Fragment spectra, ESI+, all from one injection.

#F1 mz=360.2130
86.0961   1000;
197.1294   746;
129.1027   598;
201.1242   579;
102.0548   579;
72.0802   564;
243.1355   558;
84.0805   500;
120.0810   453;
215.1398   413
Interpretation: Likely formula C16H29N3O6 ([M+H]+, ion C16H30N3O6+). This scan alone may not settle the call. (p = 0.82). Eluted at 2.5 min.
Assigned peaks: 243.1355 C11H19N2O4+ loss of C5H11NO2 | 215.1398 C10H19N2O3+ loss of C6H11NO3 | 201.1242 C9H17N2O3+ loss of C7H13NO3 | 197.1294 C10H17N2O2+ loss of C6H13NO4 | 129.1027 C6H13N2O+ | 120.0810 C8H10N+ | 102.0548 C4H8NO2+ | 86.0961 C5H12N+ | 84.0805 C5H10N+ | 72.0802 C4H10N+
Chance of each structure for C16H29N3O6 [M+H]+: Glu-Val-Leu, CC(C)CC(NC(=O)C(NC(=O)C(N)CCC(=O)O)C(C)C)C(=O)O 0.09 | Glu-Leu-Val, CC(C)CC(NC(=O)C(N)CCC(=O)O)C(=O)NC(C(=O)O)C(C)C 0.07 | Glu-Val-Ile, CCC(C)C(NC(=O)C(NC(=O)C(N)CCC(=O)O)C(C)C)C(=O)O 0.03 | Glu-Ile-Val, CCC(C)C(NC(=O)C(N)CCC(=O)O)C(=O)NC(C(=O)O)C(C)C 0.03 | something else 0.78

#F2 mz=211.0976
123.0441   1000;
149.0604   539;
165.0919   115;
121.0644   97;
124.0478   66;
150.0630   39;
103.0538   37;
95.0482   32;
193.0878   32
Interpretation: [M+H]+ of C11H14O4; best candidate, uncertain: O=C(O)CCCCc1cc(O)cc(O)c1. (p = 0.59). Eluted at 2.9 min.
Assigned peaks: 165.0919 C10H13O2+ loss of CH2O2 | 149.0604 C9H9O2+ loss of C2H6O2 | 123.0441 C7H7O2+ loss of C4H8O2 | 121.0644 C8H9O+ loss of C3H6O3
Chance of each structure for C11H14O4 [M+H]+: O=C(O)CCCCc1cc(O)cc(O)c1 0.59 | 5-34DiHydroxyPhenylValeric acid, O=C(O)CCCCc1ccc(O)c(O)c1 0.06 | something else 0.35

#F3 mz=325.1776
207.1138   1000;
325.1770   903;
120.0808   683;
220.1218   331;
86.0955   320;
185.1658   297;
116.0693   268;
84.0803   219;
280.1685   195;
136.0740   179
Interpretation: Reads as calcium adduct ion (CaC12H31NO6+). (p = 0.54). Eluted at 2.1 min.

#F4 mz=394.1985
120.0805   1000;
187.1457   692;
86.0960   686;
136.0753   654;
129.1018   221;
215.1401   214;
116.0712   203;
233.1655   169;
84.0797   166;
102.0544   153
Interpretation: By mass alone: 120.0805 C8H10N+, 116.0712 C5H10NO2+, 102.0544 C4H8NO2+, 86.0960 C5H12N+. Formula: undetermined. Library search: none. Eluted at 2.4 min.

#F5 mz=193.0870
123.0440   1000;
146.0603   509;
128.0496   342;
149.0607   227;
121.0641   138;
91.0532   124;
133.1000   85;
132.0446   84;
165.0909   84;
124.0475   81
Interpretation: [M+H-H2O]+ of C11H14O4; best candidate, uncertain: O=C(O)CCCCc1cc(O)cc(O)c1. (p = 0.53). Eluted at 2.8 min.
Assigned peaks: 165.0909 C10H13O2+ loss of CO | 149.0607 C9H9O2+ loss of C2H4O | 123.0440 C7H7O2+ loss of C4H6O | 121.0641 C8H9O+ loss of C3H4O2
Chance of each structure for C11H14O4 [M+H-H2O]+: O=C(O)CCCCc1cc(O)cc(O)c1 0.53 | 2-(3,5-dihydroxyphenyl)pentanoic acid, CCCC(C(=O)O)c1cc(O)cc(O)c1 0.03 | something else 0.44

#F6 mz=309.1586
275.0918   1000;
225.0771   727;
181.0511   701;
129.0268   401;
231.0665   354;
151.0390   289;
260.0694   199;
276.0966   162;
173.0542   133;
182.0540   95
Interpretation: Formula: undetermined. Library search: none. Eluted at 2.0 min.

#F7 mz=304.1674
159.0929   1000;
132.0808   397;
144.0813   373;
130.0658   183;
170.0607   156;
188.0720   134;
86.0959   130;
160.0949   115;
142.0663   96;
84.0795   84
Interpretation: [M+H]+ of C16H21N3O3; probably tryptophylvaline, CC(C)C(NC(=O)C(N)Cc1c[nH]c2ccccc12)C(=O)O or a near isomer. (p = 0.70). Eluted at 2.4 min.
Assigned peaks: 188.0720 C11H10NO2+ loss of C5H12N2O | 170.0607 C11H8NO+ loss of C5H14N2O2 | 159.0929 C10H11N2+ loss of C6H11NO3 | 144.0813 C10H10N+ loss of C6H12N2O3 | 142.0663 C10H8N+ loss of C6H14N2O3 | 132.0808 C9H10N+ loss of C7H12N2O3 | 130.0658 C9H8N+ loss of C7H14N2O3 | 86.0959 C5H12N+
Chance of each structure for C16H21N3O3 [M+H]+: tryptophylvaline, CC(C)C(NC(=O)C(N)Cc1c[nH]c2ccccc12)C(=O)O 0.70 | something else 0.30

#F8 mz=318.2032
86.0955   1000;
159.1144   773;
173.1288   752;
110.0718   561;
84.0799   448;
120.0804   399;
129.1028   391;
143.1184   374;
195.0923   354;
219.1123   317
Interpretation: Likely formula C14H27N3O5 ([M+H]+, ion C14H28N3O5+). This scan alone may not settle the call. (p = 0.90). Eluted at 2.4 min.
Assigned peaks: 219.1123 C12H15N2O2+ loss of C2H13NO3 | 173.1288 C8H17N2O2+ loss of C6H11NO3 | 143.1184 C7H15N2O+ loss of C7H13NO4 | 129.1028 C6H13N2O+ loss of C8H15NO4 | 120.0804 C8H10N+ loss of C6H18N2O5 | 110.0718 C5H8N3+ | 86.0955 C5H12N+ | 84.0799 C5H10N+
Chance of each structure for C14H27N3O5 [M+H]+: Ser-Val-Ile, CCC(C)C(NC(=O)C(NC(=O)C(N)CO)C(C)C)C(=O)O 0.06 | Ser-Ile-Val, CCC(C)C(NC(=O)C(N)CO)C(=O)NC(C(=O)O)C(C)C 0.06 | Leu-Ser-Val, CC(C)CC(N)C(=O)NC(CO)C(=O)NC(C(=O)O)C(C)C 0.05 | Ser-Leu-Val, CC(C)CC(NC(=O)C(N)CO)C(=O)NC(C(=O)O)C(C)C 0.04 | Ser-Val-Leu, CC(C)CC(NC(=O)C(NC(=O)C(N)CO)C(C)C)C(=O)O 0.04 | something else 0.75

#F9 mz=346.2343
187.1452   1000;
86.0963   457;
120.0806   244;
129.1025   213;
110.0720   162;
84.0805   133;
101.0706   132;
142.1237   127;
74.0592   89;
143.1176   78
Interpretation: Likely formula C16H31N3O5 ([M+H]+, ion C16H32N3O5+). (p = 0.83). Eluted at 2.7 min.
Assigned peaks: 187.1452 C9H19N2O2+ loss of C7H13NO3 | 143.1176 C7H15N2O+ | 142.1237 C8H16NO+ | 129.1025 C6H13N2O+ | 120.0806 C8H10N+ | 110.0720 C5H8N3+ | 101.0706 C4H9N2O+ | 86.0963 C5H12N+ | 84.0805 C5H10N+ | 74.0592 C3H8NO+

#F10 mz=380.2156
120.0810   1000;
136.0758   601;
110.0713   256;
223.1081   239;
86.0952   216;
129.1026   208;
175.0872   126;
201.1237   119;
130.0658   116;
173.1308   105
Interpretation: By mass alone: 130.0658 C9H8N+, 120.0810 C8H10N+. Formula: undetermined. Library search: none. Eluted at 2.5 min.

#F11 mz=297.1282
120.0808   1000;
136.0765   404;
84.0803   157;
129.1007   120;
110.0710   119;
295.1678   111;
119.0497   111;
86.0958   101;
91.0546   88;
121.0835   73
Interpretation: Tentatively H-Phe-Met-OH, CSCCC(NC(=O)C(N)Cc1ccccc1)C(=O)O or a related isomer (C14H20N2O3S, [M+H]+). (p = 0.68). Eluted at 2.3 min.
Assigned peaks: 136.0765 C8H10NO+ loss of C6H11NO2S | 120.0808 C8H10N+ loss of C6H11NO3S | 119.0497 C8H7O+ loss of C6H14N2O2S | 91.0546 C7H7+ | 86.0958 C5H12N+ | 84.0803 C5H10N+
Chance of each structure for C14H20N2O3S [M+H]+: H-Phe-Met-OH, CSCCC(NC(=O)C(N)Cc1ccccc1)C(=O)O 0.68 | something else 0.32

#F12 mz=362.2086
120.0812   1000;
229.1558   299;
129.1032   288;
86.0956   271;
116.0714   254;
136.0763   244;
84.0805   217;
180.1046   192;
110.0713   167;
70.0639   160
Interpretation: Ion formula probably C19H28N3O4+. The call may need more than this one scan. (p = 0.59). Eluted at 2.7 min.
Assigned peaks: 229.1558 C11H21N2O3+ loss of C8H7NO | 136.0763 C8H10NO+ | 129.1032 C6H13N2O+ | 120.0812 C8H10N+ | 116.0714 C5H10NO2+ | 110.0713 C5H8N3+ | 86.0956 C5H12N+ | 84.0805 C5H10N+
Chance of each structure for C19H27N3O4 [M+H]+: Val-Phe-Pro, CC(C)C(N)C(=O)NC(Cc1ccccc1)C(=O)N1CCCC1C(=O)O 0.30 | something else 0.70

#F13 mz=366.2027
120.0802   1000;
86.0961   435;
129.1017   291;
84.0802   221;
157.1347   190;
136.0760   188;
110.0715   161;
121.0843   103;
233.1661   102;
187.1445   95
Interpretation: Likely formula C18H27N3O5 ([M+H]+, ion C18H28N3O5+). (p = 0.96). Eluted at 2.4 min.
Assigned peaks: 233.1661 C14H21N2O+ loss of C4H7NO4 | 187.1445 C9H19N2O2+ loss of C9H9NO3 | 157.1347 C8H17N2O+ | 136.0760 C8H10NO+ | 129.1017 C6H13N2O+ | 120.0802 C8H10N+ | 110.0715 C5H8N3+ | 86.0961 C5H12N+ | 84.0802 C5H10N+
Chance of each structure for C18H27N3O5 [M+H]+: Leu-Phe-Ser, CC(C)CC(N)C(=O)NC(Cc1ccccc1)C(=O)NC(CO)C(=O)O 0.15 | Leu-Ser-Phe, CC(C)CC(N)C(=O)NC(CO)C(=O)NC(Cc1ccccc1)C(=O)O 0.04 | something else 0.81

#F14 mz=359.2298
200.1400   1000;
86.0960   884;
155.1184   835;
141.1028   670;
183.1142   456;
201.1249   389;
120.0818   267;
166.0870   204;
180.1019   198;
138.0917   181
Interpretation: Tentatively Asn-Ile-Leu, CCC(C)C(NC(=O)C(N)CC(N)=O)C(=O)NC(CC(C)C)C(=O)O or a related isomer (C16H30N4O5, [M+H]+). Class: Polypeptides. (p = 0.52). Eluted at 2.8 min.
Assigned peaks: 200.1400 C9H18N3O2+ loss of C7H13NO3 | 180.1019 C10H14NO2+ loss of C6H17N3O3 | 166.0870 C9H12NO2+ loss of C7H19N3O3 | 155.1184 C8H15N2O+ | 141.1028 C7H13N2O+ | 138.0917 C8H12NO+ | 120.0818 C8H10N+ | 86.0960 C5H12N+

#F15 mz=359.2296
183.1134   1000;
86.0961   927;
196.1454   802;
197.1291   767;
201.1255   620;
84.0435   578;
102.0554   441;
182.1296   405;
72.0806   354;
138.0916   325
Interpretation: Tentatively Gln-Val-Leu, CC(C)CC(NC(=O)C(NC(=O)C(N)CCC(N)=O)C(C)C)C(=O)O or a related isomer (C16H30N4O5, [M+H]+). (p = 0.51). Eluted at 2.2 min.
Assigned peaks: 197.1291 C10H17N2O2+ loss of C6H14N2O3 | 196.1454 C10H18N3O+ loss of C6H13NO4 | 183.1134 C9H15N2O2+ loss of C7H16N2O3 | 182.1296 C9H16N3O+ loss of C7H15NO4 | 138.0916 C8H12NO+ | 102.0554 C4H8NO2+ | 86.0961 C5H12N+ | 72.0806 C4H10N+
Chance of each structure for C16H30N4O5 [M+H]+: Gln-Val-Leu, CC(C)CC(NC(=O)C(NC(=O)C(N)CCC(N)=O)C(C)C)C(=O)O 0.33 | Gln-Val-Ile, CCC(C)C(NC(=O)C(NC(=O)C(N)CCC(N)=O)C(C)C)C(=O)O 0.12 | something else 0.55

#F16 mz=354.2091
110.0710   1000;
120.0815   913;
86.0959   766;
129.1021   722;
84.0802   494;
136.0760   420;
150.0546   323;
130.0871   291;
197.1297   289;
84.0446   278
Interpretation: By mass alone: 130.0871 C6H12NO2+, 120.0815 C8H10N+, 110.0710 C5H8N3+, 86.0959 C5H12N+, 84.0802 C5H10N+, 84.0446 C4H6NO+. Formula: undetermined. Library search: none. Eluted at 2.8 min.

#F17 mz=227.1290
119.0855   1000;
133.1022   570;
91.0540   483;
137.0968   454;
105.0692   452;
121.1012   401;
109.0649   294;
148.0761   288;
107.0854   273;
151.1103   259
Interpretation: Likely formula C12H18O4 ([M+H]+, ion C12H19O4+). (p = 0.74). Eluted at 2.8 min.
Assigned peaks: 137.0968 C9H13O+ loss of C3H6O3 | 133.1022 C10H13+ loss of C2H6O4 | 121.1012 C9H13+ loss of C3H6O4 | 119.0855 C9H11+ loss of C3H8O4 | 109.0649 C7H9O+ loss of C5H10O3 | 107.0854 C8H11+ loss of C4H8O4 | 105.0692 C8H9+ loss of C4H10O4 | 91.0540 C7H7+ loss of C5H12O4

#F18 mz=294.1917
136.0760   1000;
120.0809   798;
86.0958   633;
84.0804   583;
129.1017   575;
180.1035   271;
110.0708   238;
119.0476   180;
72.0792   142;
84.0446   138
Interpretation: By mass alone: 110.0708 C5H8N3+, 86.0958 C5H12N+, 84.0804 C5H10N+, 84.0446 C4H6NO+. Candidate ion formulas, none certain: C13H28NO6+ 0.35. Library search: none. Eluted at 2.6 min.

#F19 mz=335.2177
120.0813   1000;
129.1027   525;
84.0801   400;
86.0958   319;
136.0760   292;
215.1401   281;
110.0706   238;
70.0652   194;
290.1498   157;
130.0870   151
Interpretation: By mass alone: 130.0870 C6H12NO2+, 129.1027 C6H13N2O+, 120.0813 C8H10N+, 110.0706 C5H8N3+, 86.0958 C5H12N+, 84.0801 C5H10N+, 70.0652 C4H8N+. Formula: undetermined. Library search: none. Eluted at 2.5 min.

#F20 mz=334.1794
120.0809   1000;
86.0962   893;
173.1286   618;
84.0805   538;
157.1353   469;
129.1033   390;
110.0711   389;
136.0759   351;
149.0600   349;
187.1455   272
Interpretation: Likely formula C14H27N3O4S ([M+H]+, ion C14H28N3O4S+). This scan alone may not settle the call. (p = 0.85). Eluted at 2.4 min.
Assigned peaks: 187.1455 C9H19N2O2+ loss of C5H9NO2S | 173.1286 C8H17N2O2+ loss of C6H11NO2S | 149.0600 C9H9O2+ loss of C5H19N3O2S | 136.0759 C8H10NO+ loss of C6H18N2O3S | 129.1033 C6H13N2O+ | 120.0809 C8H10N+ | 110.0711 C5H8N3+ | 86.0962 C5H12N+ | 84.0805 C5H10N+

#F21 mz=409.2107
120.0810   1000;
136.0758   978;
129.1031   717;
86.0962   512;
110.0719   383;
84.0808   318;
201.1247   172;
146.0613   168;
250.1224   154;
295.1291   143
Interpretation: Tentatively Tyr-Leu-Asn, CC(C)CC(NC(=O)C(N)Cc1ccc(O)cc1)C(=O)NC(CC(N)=O)C(=O)O or a related isomer (C19H28N4O6, [M+H]+). (p = 0.51). Eluted at 2.6 min.
Assigned peaks: 295.1291 C14H19N2O5+ loss of C5H10N2O | 250.1224 C17H16NO+ loss of C2H13N3O5 | 201.1247 C9H17N2O3+ | 136.0758 C8H10NO+ | 129.1031 C6H13N2O+ | 120.0810 C8H10N+ | 110.0719 C5H8N3+ | 86.0962 C5H12N+ | 84.0808 C5H10N+

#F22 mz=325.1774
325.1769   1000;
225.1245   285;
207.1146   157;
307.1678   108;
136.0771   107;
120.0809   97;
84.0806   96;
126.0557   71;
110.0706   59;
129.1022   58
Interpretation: Ion formula probably C16H25N2O5+. This scan alone may not settle the call. (p = 0.73). Eluted at 2.6 min.
Assigned peaks: 325.1769 precursor | 225.1245 C11H17N2O3+ loss of C5H8O2 | 129.1022 C6H13N2O+ loss of C10H12O4 | 126.0557 C6H8NO2+ loss of C10H17NO3 | 120.0809 C8H10N+ | 84.0806 C5H10N+

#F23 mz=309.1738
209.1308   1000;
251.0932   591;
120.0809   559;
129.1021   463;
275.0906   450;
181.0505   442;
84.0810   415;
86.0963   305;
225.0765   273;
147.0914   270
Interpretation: By mass alone: 147.0914 C9H11N2+, 120.0809 C8H10N+, 86.0963 C5H12N+, 84.0810 C5H10N+. Formula: undetermined. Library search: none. Eluted at 2.5 min.

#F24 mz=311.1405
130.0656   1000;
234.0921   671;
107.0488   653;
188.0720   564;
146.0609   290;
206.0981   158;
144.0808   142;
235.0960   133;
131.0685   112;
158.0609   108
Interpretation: Tentatively O=C(O)C(Cc1c[nH]c2ccccc12)NCc1ccc(O)cc1 or a related isomer (C18H18N2O3, [M+H]+). (p = 0.51). Eluted at 2.8 min.
Assigned peaks: 234.0921 C16H12NO+ loss of C2H7NO2 | 188.0720 C11H10NO2+ loss of C7H9NO | 158.0609 C10H8NO+ loss of C8H11NO2 | 146.0609 C9H8NO+ loss of C9H11NO2 | 144.0808 C10H10N+ loss of C8H9NO3 | 130.0656 C9H8N+ loss of C9H11NO3 | 107.0488 C7H7O+
Chance of each structure for C18H18N2O3 [M+H]+: O=C(O)C(Cc1c[nH]c2ccccc12)NCc1ccc(O)cc1 0.28 | O=C(O)C(Cc1c[nH]c2ccccc12)NCc1ccccc1O 0.04 | something else 0.68

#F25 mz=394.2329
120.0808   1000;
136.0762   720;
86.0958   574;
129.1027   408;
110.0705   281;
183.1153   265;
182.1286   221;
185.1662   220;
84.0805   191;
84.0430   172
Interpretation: Likely formula C20H31N3O5 ([M+H]+, ion C20H32N3O5+). (p = 0.71). Eluted at 2.5 min.
Assigned peaks: 185.1662 C10H21N2O+ | 182.1286 C9H16N3O+ | 136.0762 C8H10NO+ | 129.1027 C6H13N2O+ | 120.0808 C8H10N+ | 110.0705 C5H8N3+ | 86.0958 C5H12N+ | 84.0805 C5H10N+

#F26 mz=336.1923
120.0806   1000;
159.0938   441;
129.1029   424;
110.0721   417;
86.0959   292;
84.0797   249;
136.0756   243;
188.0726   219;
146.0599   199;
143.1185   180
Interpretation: Tentatively Ala-Val-Phe, CC(N)C(=O)NC(C(=O)NC(Cc1ccccc1)C(=O)O)C(C)C or a related isomer (C17H25N3O4, [M+H]+). (p = 0.51). Eluted at 2.7 min.
Assigned peaks: 146.0599 C9H8NO+ loss of C8H18N2O3 | 143.1185 C7H15N2O+ loss of C10H11NO3 | 136.0756 C8H10NO+ | 129.1029 C6H13N2O+ | 120.0806 C8H10N+ | 110.0721 C5H8N3+ | 86.0959 C5H12N+
Chance of each structure for C17H25N3O4 [M+H]+: Gly-Leu-Phe, CC(C)CC(NC(=O)CN)C(=O)NC(Cc1ccccc1)C(=O)O 0.14 | Ala-Val-Phe, CC(N)C(=O)NC(C(=O)NC(Cc1ccccc1)C(=O)O)C(C)C 0.06 | Val-Ala-Phe, CC(NC(=O)C(N)C(C)C)C(=O)NC(Cc1ccccc1)C(=O)O 0.06 | Leu-Gly-Phe, CC(C)CC(N)C(=O)NCC(=O)NC(Cc1ccccc1)C(=O)O 0.03 | something else 0.71

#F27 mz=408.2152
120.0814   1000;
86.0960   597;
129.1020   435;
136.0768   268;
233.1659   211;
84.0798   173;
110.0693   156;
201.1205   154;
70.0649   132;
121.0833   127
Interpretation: Likely formula C20H29N3O6 ([M+H]+, ion C20H30N3O6+). (p = 0.84). Eluted at 2.4 min.
Assigned peaks: 233.1659 C14H21N2O+ loss of C6H9NO5 | 136.0768 C8H10NO+ | 129.1020 C6H13N2O+ | 120.0814 C8H10N+ | 86.0960 C5H12N+ | 70.0649 C4H8N+
Chance of each structure for C20H29N3O6 [M+H]+: Leu-Phe-Glu, CC(C)CC(N)C(=O)NC(Cc1ccccc1)C(=O)NC(CCC(=O)O)C(=O)O 0.22 | Phe-Leu-Glu, CC(C)CC(NC(=O)C(N)Cc1ccccc1)C(=O)NC(CCC(=O)O)C(=O)O 0.11 | Leu-Glu-Phe, CC(C)CC(N)C(=O)NC(CCC(=O)O)C(=O)NC(Cc1ccccc1)C(=O)O 0.04 | Phe-Ile-Glu, CCC(C)C(NC(=O)C(N)Cc1ccccc1)C(=O)NC(CCC(=O)O)C(=O)O 0.04 | Glu-Leu-Phe, CC(C)CC(NC(=O)C(N)CCC(=O)O)C(=O)NC(Cc1ccccc1)C(=O)O 0.03 | something else 0.56

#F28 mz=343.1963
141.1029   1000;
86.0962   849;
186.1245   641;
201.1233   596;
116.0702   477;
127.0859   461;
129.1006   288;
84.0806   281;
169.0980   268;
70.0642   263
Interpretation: By mass alone: 141.1029 C7H13N2O+, 116.0702 C5H10NO2+, 86.0962 C5H12N+, 84.0806 C5H10N+, 70.0642 C4H8N+. Formula: undetermined. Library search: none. Eluted at 2.2 min.

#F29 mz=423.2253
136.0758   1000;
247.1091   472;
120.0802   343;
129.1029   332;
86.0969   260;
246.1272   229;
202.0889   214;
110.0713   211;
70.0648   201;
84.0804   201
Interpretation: Tentatively Gln-Tyr-Leu, CC(C)CC(NC(=O)C(Cc1ccc(O)cc1)NC(=O)C(N)CCC(N)=O)C(=O)O or a related isomer (C20H30N4O6, [M+H]+). (p = 0.51). Eluted at 2.5 min.
Assigned peaks: 247.1091 C13H15N2O3+ loss of C7H16N2O3 | 246.1272 C18H16N+ loss of C2H15N3O6 | 136.0758 C8H10NO+ | 129.1029 C6H13N2O+ | 120.0802 C8H10N+ | 110.0713 C5H8N3+ | 86.0969 C5H12N+ | 84.0804 C5H10N+ | 70.0648 C4H8N+

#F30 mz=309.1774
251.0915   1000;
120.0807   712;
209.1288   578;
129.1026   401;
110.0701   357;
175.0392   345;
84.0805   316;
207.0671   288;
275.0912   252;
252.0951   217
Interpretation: By mass alone: 129.1026 C6H13N2O+, 84.0805 C5H10N+. Formula: undetermined. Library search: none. Eluted at 2.5 min.

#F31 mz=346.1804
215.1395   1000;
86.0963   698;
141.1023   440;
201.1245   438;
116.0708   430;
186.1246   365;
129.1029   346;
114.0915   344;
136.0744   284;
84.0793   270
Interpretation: By mass alone: 129.1029 C6H13N2O+, 116.0708 C5H10NO2+, 86.0963 C5H12N+. Formula: undetermined. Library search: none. Eluted at 2.2 min.

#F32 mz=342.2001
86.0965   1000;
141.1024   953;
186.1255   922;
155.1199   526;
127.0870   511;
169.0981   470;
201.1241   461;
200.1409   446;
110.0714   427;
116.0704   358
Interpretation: By mass alone: 127.0870 C6H11N2O+, 116.0704 C5H10NO2+, 86.0965 C5H12N+. Formula: undetermined. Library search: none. Eluted at 2.2 min.

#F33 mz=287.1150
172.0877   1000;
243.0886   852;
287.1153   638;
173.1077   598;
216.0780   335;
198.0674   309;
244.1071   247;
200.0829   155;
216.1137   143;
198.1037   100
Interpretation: Likely 10-(2-hydroxyethyl)-7,8-dimethylbenzo[g]pteridine-2,4-dione, Cc1cc2nc3c(=O)[nH]c(=O)nc-3n(CCO)c2cc1C (C14H14N4O3, [M+H]+). (p = 0.77). Eluted at 2.8 min.
Assigned peaks: 287.1153 precursor | 244.1071 C13H14N3O2+ loss of HNCO | 243.0886 C12H11N4O2+ loss of C2H4O | 216.1137 C12H14N3O+ loss of C2HNO2 | 216.0780 C11H10N3O2+ loss of C3H5NO | 200.0829 C11H10N3O+ loss of C3H5NO2 | 198.1037 C12H12N3+ loss of C2H3NO3 | 198.0674 C11H8N3O+ loss of C3H7NO2 | 173.1077 C11H13N2+ loss of C3H2N2O3 | 172.0877 C10H10N3+ loss of C4H5NO3
Chance of each structure for C14H14N4O3 [M+H]+: 10-(2-hydroxyethyl)-7,8-dimethylbenzo[g]pteridine-2,4-dione, Cc1cc2nc3c(=O)[nH]c(=O)nc-3n(CCO)c2cc1C 0.77 | something else 0.23

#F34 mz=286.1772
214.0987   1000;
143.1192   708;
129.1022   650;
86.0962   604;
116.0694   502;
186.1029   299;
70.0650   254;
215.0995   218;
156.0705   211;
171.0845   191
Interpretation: The ion is C13H24N3O4+. This scan alone may not settle the call. Eluted at 2.1 min.

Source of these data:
Organism: Homo sapiens
Mass spectrometer: maXis
Method: positive polarity, maXis Q-TOF
Material: homogenized human fecal material
Study: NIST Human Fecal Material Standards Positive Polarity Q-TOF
